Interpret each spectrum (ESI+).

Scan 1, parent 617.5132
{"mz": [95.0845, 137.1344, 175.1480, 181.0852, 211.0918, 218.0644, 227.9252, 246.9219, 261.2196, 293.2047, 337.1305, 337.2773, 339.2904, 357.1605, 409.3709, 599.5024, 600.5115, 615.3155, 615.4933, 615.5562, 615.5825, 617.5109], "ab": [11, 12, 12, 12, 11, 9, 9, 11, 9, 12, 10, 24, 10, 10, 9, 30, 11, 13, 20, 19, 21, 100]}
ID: Ion formula probably C39H69O5+. Elutes at 12.8 min.

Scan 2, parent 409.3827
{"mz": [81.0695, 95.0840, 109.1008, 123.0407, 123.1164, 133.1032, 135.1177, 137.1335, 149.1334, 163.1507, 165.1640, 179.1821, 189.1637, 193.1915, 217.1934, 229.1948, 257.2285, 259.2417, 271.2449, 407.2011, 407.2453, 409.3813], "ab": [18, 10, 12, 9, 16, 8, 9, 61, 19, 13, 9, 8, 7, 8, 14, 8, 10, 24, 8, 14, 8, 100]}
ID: The ion is C30H49+. A better scan would help confirm this. (p = 0.96). Elutes at 12.8 min.
Assigned peaks: 81.0695: C6H9+; 109.1008: C8H13+; 123.1164: C9H15+; 135.1177: C10H15+; 137.1335: C10H17+; 149.1334: C11H17+; 165.1640: C12H21+; 189.1637: C14H21+; 229.1948: C17H25+; 259.2417: C19H31+; 409.3813: precursor

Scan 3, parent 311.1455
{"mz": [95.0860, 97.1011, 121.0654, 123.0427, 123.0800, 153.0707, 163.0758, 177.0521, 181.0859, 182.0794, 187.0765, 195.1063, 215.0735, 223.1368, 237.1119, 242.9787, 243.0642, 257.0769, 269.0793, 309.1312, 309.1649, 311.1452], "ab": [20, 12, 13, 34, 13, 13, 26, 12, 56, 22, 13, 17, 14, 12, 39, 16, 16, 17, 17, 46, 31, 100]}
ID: Ion formula probably C14H24NaO6+. A better scan would help confirm this. Elutes at 12.9 min.

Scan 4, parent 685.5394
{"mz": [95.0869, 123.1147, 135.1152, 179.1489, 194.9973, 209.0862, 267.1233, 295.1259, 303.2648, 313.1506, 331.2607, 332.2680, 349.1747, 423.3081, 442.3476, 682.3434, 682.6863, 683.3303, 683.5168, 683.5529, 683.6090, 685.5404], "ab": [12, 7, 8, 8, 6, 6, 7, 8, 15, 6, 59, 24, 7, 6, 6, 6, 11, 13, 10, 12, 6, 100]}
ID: Ion formula probably C41H74NaO6+. (p = 0.57). Elutes at 12.8 min.
Assigned peaks: 267.1233: C14H19O5+; 331.2607: C20H36NaO2+; 423.3081: C23H44NaO5+; 685.5404: precursor

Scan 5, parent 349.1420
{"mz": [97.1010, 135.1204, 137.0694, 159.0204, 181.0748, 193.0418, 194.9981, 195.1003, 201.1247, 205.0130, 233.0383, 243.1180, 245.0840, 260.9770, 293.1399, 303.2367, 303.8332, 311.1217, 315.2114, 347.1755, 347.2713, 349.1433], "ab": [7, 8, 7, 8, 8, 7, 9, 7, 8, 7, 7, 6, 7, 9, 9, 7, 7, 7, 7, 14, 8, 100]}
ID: Ion formula probably C20H22NaO4+. A better scan would help confirm this. Elutes at 12.8 min.

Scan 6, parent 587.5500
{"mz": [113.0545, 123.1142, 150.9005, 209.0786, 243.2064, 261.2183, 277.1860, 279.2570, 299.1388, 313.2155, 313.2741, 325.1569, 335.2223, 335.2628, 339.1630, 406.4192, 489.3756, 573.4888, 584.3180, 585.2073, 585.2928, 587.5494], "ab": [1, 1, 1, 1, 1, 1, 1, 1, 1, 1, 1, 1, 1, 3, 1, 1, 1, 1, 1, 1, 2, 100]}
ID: The ion is C36H72N2NaO2+. This ion alone may not settle the call. Elutes at 12.8 min.

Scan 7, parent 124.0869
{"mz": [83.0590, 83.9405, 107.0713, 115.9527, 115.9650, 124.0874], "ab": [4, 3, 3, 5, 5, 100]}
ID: Ion formula probably C6H10N3+. A better scan would help confirm this. Elutes at 12.7 min.

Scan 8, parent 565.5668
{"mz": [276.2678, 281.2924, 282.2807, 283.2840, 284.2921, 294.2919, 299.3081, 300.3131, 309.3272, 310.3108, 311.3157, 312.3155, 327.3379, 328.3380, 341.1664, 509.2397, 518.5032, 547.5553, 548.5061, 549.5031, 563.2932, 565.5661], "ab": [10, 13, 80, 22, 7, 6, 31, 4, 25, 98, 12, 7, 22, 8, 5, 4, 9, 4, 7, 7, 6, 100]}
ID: Ion formula probably C36H73N2O2+. A better scan would help confirm this. Elutes at 12.7 min.

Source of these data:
Organism: Citrus sinensis
Instrument: maXis 4G
Study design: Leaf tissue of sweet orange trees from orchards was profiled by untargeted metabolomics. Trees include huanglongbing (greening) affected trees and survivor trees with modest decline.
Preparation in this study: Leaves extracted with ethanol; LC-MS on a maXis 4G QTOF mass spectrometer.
Run details: extract: ethanol; material: leaf; method: maXis 4G LC-MS
Project: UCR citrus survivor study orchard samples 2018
